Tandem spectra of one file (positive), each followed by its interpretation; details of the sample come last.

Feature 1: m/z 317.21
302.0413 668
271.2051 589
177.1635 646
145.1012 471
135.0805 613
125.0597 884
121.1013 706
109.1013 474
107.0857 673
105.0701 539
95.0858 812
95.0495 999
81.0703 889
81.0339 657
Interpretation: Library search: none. No confident formula. Low-mass fragments fit 135.0805 C9H11O+, 125.0597 C7H9O2+, 109.1013 C8H13+, 107.0857 C8H11+, 105.0701 C8H9+, 95.0858 C7H11+, 95.0495 C6H7O+, 81.0703 C6H9+, 81.0339 C5H5O+. tR 7.8 min.

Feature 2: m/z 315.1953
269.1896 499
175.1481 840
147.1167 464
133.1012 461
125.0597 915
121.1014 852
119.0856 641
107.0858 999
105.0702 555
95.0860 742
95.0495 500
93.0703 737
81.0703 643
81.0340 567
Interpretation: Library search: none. No confident formula. Low-mass fragments fit 125.0597 C7H9O2+, 119.0856 C9H11+, 107.0858 C8H11+, 105.0702 C8H9+, 95.0860 C7H11+, 95.0495 C6H7O+, 93.0703 C7H9+, 81.0703 C6H9+, 81.0340 C5H5O+. tR 7.8 min.

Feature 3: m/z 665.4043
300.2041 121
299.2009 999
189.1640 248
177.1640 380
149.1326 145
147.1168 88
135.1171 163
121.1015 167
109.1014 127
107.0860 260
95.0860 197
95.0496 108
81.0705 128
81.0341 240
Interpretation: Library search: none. No confident formula. Low-mass fragments fit 149.1326 C11H17+, 109.1014 C8H13+, 107.0860 C8H11+, 95.0860 C7H11+, 95.0496 C6H7O+, 81.0341 C5H5O+. tR 7.8 min.

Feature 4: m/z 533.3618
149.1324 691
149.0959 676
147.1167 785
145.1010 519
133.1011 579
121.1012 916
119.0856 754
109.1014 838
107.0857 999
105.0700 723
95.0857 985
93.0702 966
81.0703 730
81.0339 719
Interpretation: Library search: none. No confident formula. Low-mass fragments fit 149.1324 C11H17+, 149.0959 C10H13O+, 119.0856 C9H11+, 109.1014 C8H13+, 107.0857 C8H11+, 105.0700 C8H9+, 95.0857 C7H11+, 93.0702 C7H9+, 81.0703 C6H9+, 81.0339 C5H5O+. tR 7.9 min.

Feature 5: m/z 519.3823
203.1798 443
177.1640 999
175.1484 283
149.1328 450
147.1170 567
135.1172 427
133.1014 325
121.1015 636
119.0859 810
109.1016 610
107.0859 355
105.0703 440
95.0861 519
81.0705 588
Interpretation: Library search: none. No confident formula. Low-mass fragments fit 149.1328 C11H17+, 119.0859 C9H11+, 109.1016 C8H13+, 107.0859 C8H11+, 105.0703 C8H9+, 95.0861 C7H11+. tR 7.9 min.

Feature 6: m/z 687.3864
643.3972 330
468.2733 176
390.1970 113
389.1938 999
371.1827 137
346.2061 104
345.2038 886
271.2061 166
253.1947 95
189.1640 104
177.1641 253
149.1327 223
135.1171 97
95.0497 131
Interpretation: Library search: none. No confident formula. Low-mass fragments fit 149.1327 C11H17+, 95.0497 C6H7O+. tR 7.9 min.

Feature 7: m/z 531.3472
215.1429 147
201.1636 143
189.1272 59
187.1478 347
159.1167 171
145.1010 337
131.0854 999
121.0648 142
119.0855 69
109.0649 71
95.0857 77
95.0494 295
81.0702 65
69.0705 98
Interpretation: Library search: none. No confident formula. Low-mass fragments fit 121.0648 C8H9O+, 119.0855 C9H11+, 109.0649 C7H9O+, 95.0857 C7H11+, 95.0494 C6H7O+, 81.0702 C6H9+, 69.0705 C5H9+. tR 8.0 min.

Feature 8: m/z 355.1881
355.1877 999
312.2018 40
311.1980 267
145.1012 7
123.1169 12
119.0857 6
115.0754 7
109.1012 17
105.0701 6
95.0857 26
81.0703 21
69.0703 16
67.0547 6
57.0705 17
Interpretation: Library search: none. No confident formula. Low-mass fragments fit 109.1012 C8H13+, 95.0857 C7H11+, 81.0703 C6H9+, 69.0703 C5H9+, 57.0705 C4H9+. tR 8.1 min.

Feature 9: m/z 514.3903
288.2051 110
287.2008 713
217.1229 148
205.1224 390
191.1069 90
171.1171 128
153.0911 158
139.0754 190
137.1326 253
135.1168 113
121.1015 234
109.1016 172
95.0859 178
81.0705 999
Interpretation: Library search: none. No confident formula. Low-mass fragments fit 171.1171 C13H15+, 153.0911 C9H13O2+, 137.1326 C10H17+, 109.1016 C8H13+, 95.0859 C7H11+, 81.0705 C6H9+. tR 8.1 min.

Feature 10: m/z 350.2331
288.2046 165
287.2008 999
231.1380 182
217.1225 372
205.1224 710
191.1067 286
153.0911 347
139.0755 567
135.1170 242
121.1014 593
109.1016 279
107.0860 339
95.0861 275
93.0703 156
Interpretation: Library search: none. No confident formula. Low-mass fragments fit 153.0911 C9H13O2+, 139.0755 C8H11O2+, 109.1016 C8H13+, 107.0860 C8H11+, 95.0861 C7H11+, 93.0703 C7H9+. tR 8.1 min.

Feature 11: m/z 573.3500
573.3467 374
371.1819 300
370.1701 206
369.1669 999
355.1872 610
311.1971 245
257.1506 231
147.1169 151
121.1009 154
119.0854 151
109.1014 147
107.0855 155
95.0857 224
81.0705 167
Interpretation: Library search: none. No confident formula. Low-mass fragments fit 119.0854 C9H11+, 109.1014 C8H13+, 107.0855 C8H11+, 95.0857 C7H11+. tR 8.1 min.

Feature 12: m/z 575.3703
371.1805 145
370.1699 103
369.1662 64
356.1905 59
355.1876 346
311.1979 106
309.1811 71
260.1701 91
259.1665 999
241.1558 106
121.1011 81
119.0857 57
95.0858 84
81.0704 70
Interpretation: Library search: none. No confident formula. Low-mass fragments fit 119.0857 C9H11+, 95.0858 C7H11+, 81.0704 C6H9+. tR 8.1 min.

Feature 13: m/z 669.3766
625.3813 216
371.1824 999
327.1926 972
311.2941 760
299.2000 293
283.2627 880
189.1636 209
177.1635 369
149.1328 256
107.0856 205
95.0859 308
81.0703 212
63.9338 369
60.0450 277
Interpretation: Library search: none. No confident formula. Low-mass fragments fit 149.1328 C11H17+, 107.0856 C8H11+, 95.0859 C7H11+, 81.0703 C6H9+. tR 8.1 min.

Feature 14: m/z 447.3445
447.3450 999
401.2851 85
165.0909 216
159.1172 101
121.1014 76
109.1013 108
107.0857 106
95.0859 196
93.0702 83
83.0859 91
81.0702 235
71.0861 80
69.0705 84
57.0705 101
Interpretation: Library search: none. No confident formula. Low-mass fragments fit 109.1013 C8H13+, 107.0857 C8H11+, 95.0859 C7H11+, 93.0702 C7H9+, 83.0859 C6H11+, 81.0702 C6H9+, 71.0861 C5H11+. tR 8.1 min.

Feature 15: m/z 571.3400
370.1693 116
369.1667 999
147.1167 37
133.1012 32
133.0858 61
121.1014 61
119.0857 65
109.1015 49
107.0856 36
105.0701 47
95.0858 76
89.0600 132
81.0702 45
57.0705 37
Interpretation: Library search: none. No confident formula. Low-mass fragments fit 119.0857 C9H11+, 95.0858 C7H11+, 89.0600 C4H9O2+. tR 8.2 min.

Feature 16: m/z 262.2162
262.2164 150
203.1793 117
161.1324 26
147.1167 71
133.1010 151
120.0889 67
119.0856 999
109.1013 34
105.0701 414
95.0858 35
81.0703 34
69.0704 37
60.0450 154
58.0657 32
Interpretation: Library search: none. No confident formula. Low-mass fragments fit 119.0856 C9H11+, 105.0701 C8H9+. tR 8.2 min.

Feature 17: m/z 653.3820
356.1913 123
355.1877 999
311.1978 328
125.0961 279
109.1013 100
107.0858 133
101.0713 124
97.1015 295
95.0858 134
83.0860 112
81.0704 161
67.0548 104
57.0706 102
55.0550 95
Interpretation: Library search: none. No confident formula. Low-mass fragments fit 125.0961 C8H13O+, 109.1013 C8H13+, 107.0858 C8H11+, 101.0713 C4H9N2O+, 97.1015 C7H13+, 95.0858 C7H11+, 83.0860 C6H11+, 81.0704 C6H9+. tR 8.2 min.

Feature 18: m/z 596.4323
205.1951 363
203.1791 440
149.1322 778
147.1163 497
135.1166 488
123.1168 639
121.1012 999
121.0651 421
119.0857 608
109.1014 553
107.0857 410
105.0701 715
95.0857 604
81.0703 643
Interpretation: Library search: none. No confident formula. Low-mass fragments fit 149.1322 C11H17+, 123.1168 C9H15+, 121.0651 C8H9O+, 119.0857 C9H11+, 109.1014 C8H13+, 107.0857 C8H11+, 105.0701 C8H9+, 95.0857 C7H11+, 81.0703 C6H9+. tR 8.2 min.

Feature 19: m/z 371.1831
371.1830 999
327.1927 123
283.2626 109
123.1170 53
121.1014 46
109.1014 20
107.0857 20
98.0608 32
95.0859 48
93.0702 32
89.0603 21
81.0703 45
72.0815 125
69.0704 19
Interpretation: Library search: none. No confident formula. Low-mass fragments fit 123.1170 C9H15+, 109.1014 C8H13+, 107.0857 C8H11+, 95.0859 C7H11+, 93.0702 C7H9+, 89.0603 C4H9O2+, 81.0703 C6H9+, 69.0704 C5H9+. Often a marker: 89.0603 (polyethylene glycol unit); isomers are possible. tR 8.4 min.

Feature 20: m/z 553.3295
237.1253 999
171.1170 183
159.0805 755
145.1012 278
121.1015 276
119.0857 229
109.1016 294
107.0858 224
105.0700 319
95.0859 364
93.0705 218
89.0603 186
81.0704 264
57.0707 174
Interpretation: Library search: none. No confident formula. Low-mass fragments fit 171.1170 C13H15+, 119.0857 C9H11+, 109.1016 C8H13+, 107.0858 C8H11+, 105.0700 C8H9+, 95.0859 C7H11+, 89.0603 C4H9O2+, 81.0704 C6H9+. Often a marker: 89.0603 (polyethylene glycol unit); isomers are possible. tR 8.4 min.

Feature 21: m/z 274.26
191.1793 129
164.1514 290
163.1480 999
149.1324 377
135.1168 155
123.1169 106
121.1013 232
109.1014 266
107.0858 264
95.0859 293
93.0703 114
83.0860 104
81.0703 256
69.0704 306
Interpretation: Ion formula probably C20H33+. The selected precursor is its M+1 isotope peak. Estimated probability 0.78. tR 8.4 min.

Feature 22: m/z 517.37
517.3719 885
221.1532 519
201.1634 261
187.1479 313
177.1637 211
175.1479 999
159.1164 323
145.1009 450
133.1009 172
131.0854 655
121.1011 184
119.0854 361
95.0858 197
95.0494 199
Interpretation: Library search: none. No confident formula. Low-mass fragments fit 119.0854 C9H11+, 95.0858 C7H11+, 95.0494 C6H7O+. tR 8.5 min.

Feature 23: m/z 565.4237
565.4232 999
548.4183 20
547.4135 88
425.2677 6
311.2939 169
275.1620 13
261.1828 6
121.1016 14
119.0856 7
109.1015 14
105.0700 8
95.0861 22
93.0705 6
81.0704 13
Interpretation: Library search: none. No confident formula. Low-mass fragments fit 109.1015 C8H13+, 95.0861 C7H11+, 81.0704 C6H9+. tR 8.5 min.

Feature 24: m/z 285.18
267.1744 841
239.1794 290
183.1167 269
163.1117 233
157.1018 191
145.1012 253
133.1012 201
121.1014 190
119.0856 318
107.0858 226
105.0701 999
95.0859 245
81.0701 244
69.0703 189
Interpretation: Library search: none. No confident formula. Low-mass fragments fit 163.1117 C11H15O+, 119.0856 C9H11+, 107.0858 C8H11+, 105.0701 C8H9+, 95.0859 C7H11+, 81.0701 C6H9+, 69.0703 C5H9+. tR 8.5 min.

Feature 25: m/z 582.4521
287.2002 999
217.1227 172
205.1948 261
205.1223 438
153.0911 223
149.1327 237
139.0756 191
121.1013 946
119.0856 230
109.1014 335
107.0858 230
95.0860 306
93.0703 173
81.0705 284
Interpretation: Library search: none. No confident formula. Low-mass fragments fit 149.1327 C11H17+, 139.0756 C8H11O2+, 119.0856 C9H11+, 109.1014 C8H13+, 107.0858 C8H11+, 95.0860 C7H11+, 93.0703 C7H9+. tR 8.5 min.

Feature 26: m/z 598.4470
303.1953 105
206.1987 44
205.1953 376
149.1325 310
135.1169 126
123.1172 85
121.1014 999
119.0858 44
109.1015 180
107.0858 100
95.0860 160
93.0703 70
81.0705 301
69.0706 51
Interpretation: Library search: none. No confident formula. Low-mass fragments fit 149.1325 C11H17+, 123.1172 C9H15+, 109.1015 C8H13+, 107.0858 C8H11+, 95.0860 C7H11+, 93.0703 C7H9+, 81.0705 C6H9+. tR 8.6 min.

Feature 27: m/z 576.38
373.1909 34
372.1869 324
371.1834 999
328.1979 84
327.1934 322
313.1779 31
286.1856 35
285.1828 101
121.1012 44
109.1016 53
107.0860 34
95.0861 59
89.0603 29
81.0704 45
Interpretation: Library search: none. No confident formula. Low-mass fragments fit 109.1016 C8H13+, 95.0861 C7H11+. tR 8.6 min.

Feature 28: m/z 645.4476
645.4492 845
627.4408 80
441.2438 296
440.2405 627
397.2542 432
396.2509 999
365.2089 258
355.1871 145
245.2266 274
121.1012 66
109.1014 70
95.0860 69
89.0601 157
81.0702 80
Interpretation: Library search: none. No confident formula. Low-mass fragments fit 109.1014 C8H13+, 95.0860 C7H11+, 89.0601 C4H9O2+, 81.0702 C6H9+. Often a marker: 89.0601 (polyethylene glycol unit); isomers are possible. tR 8.6 min.

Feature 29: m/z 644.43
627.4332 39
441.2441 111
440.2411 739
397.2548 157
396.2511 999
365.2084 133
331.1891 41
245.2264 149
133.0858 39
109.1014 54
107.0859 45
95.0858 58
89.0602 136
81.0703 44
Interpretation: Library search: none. No confident formula. Low-mass fragments fit 109.1014 C8H13+, 95.0858 C7H11+, 89.0602 C4H9O2+. tR 8.6 min.

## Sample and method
Source: Euphorbiaceae
MS platform: Q-Exactive Plus
Preparation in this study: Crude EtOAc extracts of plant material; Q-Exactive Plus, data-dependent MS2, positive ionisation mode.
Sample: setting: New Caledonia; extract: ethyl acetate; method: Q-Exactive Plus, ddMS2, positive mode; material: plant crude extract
Data set: New Caledonian Euphorbiaceae part1
